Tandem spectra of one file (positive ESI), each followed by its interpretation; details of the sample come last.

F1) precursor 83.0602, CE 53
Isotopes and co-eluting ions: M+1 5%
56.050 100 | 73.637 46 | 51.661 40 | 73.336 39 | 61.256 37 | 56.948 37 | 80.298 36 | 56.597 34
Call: The ion is C4H7N2+. A better scan would help confirm this. Some main peaks are unassigned, so the spectrum may be mixed. Observed at 1.6 min.

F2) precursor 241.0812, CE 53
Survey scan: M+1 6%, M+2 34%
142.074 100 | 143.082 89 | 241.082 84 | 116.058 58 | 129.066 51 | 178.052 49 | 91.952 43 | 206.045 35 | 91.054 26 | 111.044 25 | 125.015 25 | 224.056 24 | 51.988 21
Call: The ion is C12H15ClNO2+. What was isolated is the M+1 isotope of that ion. Observed at 1.4 min.

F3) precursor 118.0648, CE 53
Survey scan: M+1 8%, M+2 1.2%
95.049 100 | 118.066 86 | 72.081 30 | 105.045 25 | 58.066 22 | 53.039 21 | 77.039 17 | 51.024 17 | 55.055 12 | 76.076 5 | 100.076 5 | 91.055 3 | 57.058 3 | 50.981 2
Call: The ion is C8H8N+. May be an in-source fragment. Observed at 1.6 min.

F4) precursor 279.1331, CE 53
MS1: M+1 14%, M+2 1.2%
82.065 100 C5H8N+ | 67.055 86 C5H7+ | 84.081 83 C5H10N+ | 94.066 69 C6H8N+ | 148.113 54 C10H14N+ | 80.050 41 C5H6N+ | 122.060 36 C7H8NO+ | 175.123 33 C11H15N2+ | 146.097 32 C10H12N+ | 120.081 31 C8H10N+ | 53.039 29 C4H5+ | 134.097 27 C9H12N+ | 65.039 26 C5H5+ | 132.081 25 C9H10N+ | 56.050 25 C3H6N+ | 55.055 23 C4H7+ | 237.124 23 C12H17N2O3+ | 279.134 18 C14H19N2O4+ (precursor) | 67.042 18 | 74.024 18 C2H4NO2+ | 91.055 17 C7H7+ | 110.060 16 C6H8NO+ | 219.114 16 C12H15N2O2+ | 96.045 16 C5H6NO+ | 118.065 15 C8H8N+ | 95.049 13 C6H7O+ | 251.140 13 C13H19N2O3+ | 79.055 12 C6H7+
Call: Ion formula probably C14H19N2O4+. This ion alone may not settle the call. Observed at 1.6 min.

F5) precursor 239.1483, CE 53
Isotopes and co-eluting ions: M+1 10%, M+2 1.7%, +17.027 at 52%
89.060 100 C4H9O2+ | 133.086 38 C6H13O3+ | 239.150 20 C10H23O6+ (precursor) | 126.019 11 | 84.081 9 | 125.017 9 | 91.950 7 | 61.908 6
Call: Tentatively pentaethylene glycol, OCCOCCOCCOCCOCCO (C10H22O6, [M+H]+). Observed at 1.5 min.
Candidates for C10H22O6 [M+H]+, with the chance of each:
  pentaethylene glycol, OCCOCCOCCOCCOCCO 66%
  something else 34%

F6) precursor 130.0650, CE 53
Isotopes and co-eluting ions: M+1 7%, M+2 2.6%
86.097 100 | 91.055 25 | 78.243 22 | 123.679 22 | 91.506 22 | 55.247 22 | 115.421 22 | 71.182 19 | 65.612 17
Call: The ion is C9H8N+. A better scan would help confirm this. Some main peaks are unassigned, so the spectrum may be mixed. Observed at 1.5 min.

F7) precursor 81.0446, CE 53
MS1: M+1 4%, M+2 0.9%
54.034 100 C3H4N+ | 81.045 35 C4H5N2+ (precursor) | 53.998 17 | 79.055 10
Call: Ion C4H5N2+, likely [M+H]+ of C4H4N2; structure open. A better scan would help confirm this. Observed at 1.4 min.
Candidates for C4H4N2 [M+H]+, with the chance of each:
  Pyrimidine, c1cncnc1 37%
  Pyrazine, c1cnccn1 25%
  Pyridazine, c1ccnnc1 10%
  something else 28%

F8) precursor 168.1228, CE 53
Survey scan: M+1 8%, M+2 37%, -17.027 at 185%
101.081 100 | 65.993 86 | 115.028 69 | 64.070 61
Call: The ion is C6H18NO4+. This ion alone may not settle the call. Some main peaks are unassigned, so the spectrum may be mixed. Observed at 1.5 min.

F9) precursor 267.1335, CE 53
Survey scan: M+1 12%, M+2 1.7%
134.097 100 C9H12N+ | 84.081 32 C5H10N+ | 80.050 26 C5H6N+ | 162.092 25 C10H12NO+ | 161.108 16 C10H13N2+ | 239.140 15 C12H19N2O3+ | 67.055 11 C5H7+ | 106.066 11 C7H8N+ | 119.073 11 C8H9N+• | 197.130 7 C10H17N2O2+ | 56.050 7 C3H6N+ | 117.070 7 C9H9+ | 118.066 6 C8H8N+ | 98.985 6 | 91.055 6 C7H7+ | 132.081 5 C9H10N+ | 55.055 5 C4H7+ | 105.070 4 C8H9+ | 65.039 4 C5H5+ | 82.066 4 | 79.054 4 | 225.124 4 | 138.143 3 | 92.050 3 | 267.136 3 C13H19N2O4+ (precursor) | 205.822 3 | 161.096 3 | 93.058 3
Call: Ion C13H19N2O4+, likely [M+H]+ of C13H18N2O4; structure open. Likely class: Carboxylic acids and derivatives. Observed at 1.5 min.
Candidates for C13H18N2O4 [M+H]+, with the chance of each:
  CC(=O)NC(CCCCn1cccc1C=O)C(=O)O (in silico) 22%
  something else 78%

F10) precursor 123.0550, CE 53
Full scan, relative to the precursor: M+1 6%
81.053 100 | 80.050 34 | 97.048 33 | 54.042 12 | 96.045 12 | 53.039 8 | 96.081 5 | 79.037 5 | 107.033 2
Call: The ion is C6H7N2O+. Some main peaks are unassigned, so the spectrum may be mixed. Observed at 1.6 min.

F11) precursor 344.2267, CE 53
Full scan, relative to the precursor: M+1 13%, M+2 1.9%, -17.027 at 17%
327.202 100 C14H31O8+ | 89.060 62 C4H9O2+ | 133.086 10 C6H13O3+ | 344.228 9 C14H34NO8+ (precursor) | 137.893 7
Call: [M+NH4]+ of C14H30O8, probably heptaethylene glycol, OCCOCCOCCOCCOCCOCCOCCO. Observed at 1.6 min.
Candidates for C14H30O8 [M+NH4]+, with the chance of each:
  heptaethylene glycol, OCCOCCOCCOCCOCCOCCOCCO 71%
  something else 29%

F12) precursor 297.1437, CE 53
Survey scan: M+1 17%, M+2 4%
84.081 100 C5H10N+ | 192.103 47 C11H14NO2+ | 297.146 45 C14H21N2O5+ (precursor) | 150.092 37 C9H12NO+ | 67.055 26 C5H7+ | 56.050 26 C3H6N+ | 122.061 24 C7H8NO+ | 103.039 19 C4H7O3+ | 80.050 18 C5H6N+ | 93.070 17 C7H9+ | 286.065 17 | 165.070 16 C13H9+ | 172.138 13 | 175.788 13 | 94.869 13 | 51.048 11 | 55.073 11
Call: Ion C14H21N2O5+, likely [M+H]+ of C14H20N2O5; structure open. Likely class: Carboxylic acids and derivatives. A better scan would help confirm this. Observed at 1.5 min.

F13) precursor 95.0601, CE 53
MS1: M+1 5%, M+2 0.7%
54.034 100 C3H4N+ | 55.042 3 | 67.054 2 | 66.757 2 | 55.853 2
Call: The ion is C5H7N2+. Observed at 1.6 min.

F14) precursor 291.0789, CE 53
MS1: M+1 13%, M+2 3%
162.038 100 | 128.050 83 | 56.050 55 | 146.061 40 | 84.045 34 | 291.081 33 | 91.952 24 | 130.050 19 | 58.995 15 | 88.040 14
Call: Candidate ion formulas, none certain: C14H15N2O3S+ (91% of fragment height). Top candidate: [M+H]+ of C14H14N2O3S. If C14H15N2O3S+: assigned ions: 162.038 C9H8NS+, 146.061 C9H8NO+, 130.050 C5H8NO3+, 128.050 C9H6N+, 88.040 C3H6NO2+, 84.045 C4H6NO+, 58.995 C2H3S+, 56.050 C3H6N+. Precursor loses C5H7NO3 to 162.038. Observed at 1.4 min.

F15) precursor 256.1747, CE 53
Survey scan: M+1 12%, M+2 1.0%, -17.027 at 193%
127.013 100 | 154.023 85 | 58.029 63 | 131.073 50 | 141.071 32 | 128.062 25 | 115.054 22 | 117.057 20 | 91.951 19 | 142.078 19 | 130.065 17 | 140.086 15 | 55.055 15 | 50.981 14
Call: Ion formula probably C10H26NO6+. A better scan would help confirm this. Observed at 1.5 min.

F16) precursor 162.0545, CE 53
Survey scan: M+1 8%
162.056 100 C9H8NO2+ (precursor) | 116.050 81 C8H6N+ | 89.039 47 C7H5+ | 144.045 15 C9H6NO+ | 134.061 4 C8H8NO+ | 63.023 4 C5H3+ | 91.951 2 | 91.055 2 | 138.126 2
Call: Tentatively 2,4-Quinolinediol, Oc1cc(O)c2ccccc2n1 (C9H7NO2, [M+H]+). Likely class: Quinolines and derivatives. Observed at 1.6 min.
Candidates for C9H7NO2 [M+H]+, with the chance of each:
  2,4-Quinolinediol, Oc1cc(O)c2ccccc2n1 62%
  2,8-Quinolinediol, O=c1ccc2cccc(O)c2[nH]1 4%
  something else 34%

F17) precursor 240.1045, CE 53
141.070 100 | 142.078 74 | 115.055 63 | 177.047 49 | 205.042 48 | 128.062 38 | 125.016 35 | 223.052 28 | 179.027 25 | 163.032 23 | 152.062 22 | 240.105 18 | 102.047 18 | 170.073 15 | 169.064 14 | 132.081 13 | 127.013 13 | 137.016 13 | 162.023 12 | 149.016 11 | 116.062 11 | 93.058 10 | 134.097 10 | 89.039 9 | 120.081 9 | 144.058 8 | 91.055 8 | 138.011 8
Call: Candidate ion formulas, none certain: C12H18NO2S+ (42% of fragment height). The spectrum may be mixed. Observed at 1.4 min.

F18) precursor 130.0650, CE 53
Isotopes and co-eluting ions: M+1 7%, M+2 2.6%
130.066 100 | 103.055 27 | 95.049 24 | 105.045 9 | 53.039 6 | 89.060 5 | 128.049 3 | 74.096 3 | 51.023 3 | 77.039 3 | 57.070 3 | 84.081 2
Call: The ion is C9H8N+. Observed at 1.5 min.

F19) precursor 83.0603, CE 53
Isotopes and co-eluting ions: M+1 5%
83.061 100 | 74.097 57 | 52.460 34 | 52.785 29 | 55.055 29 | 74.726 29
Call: Ion formula probably C4H7N2+. A better scan would help confirm this. Some main peaks are unassigned, so the spectrum may be mixed. Observed at 1.5 min.

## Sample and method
Organism or sample type: Rattus norvegicus
Acquired on: Thermo Q Exactive Orbitrap
Sample metadata: dose: 15 mg/kg/day; treatment: fluoxetine; time: 3 weeks treatment; material: serum; health: chronic social isolation (depression model); group: Chronic social isolation
Data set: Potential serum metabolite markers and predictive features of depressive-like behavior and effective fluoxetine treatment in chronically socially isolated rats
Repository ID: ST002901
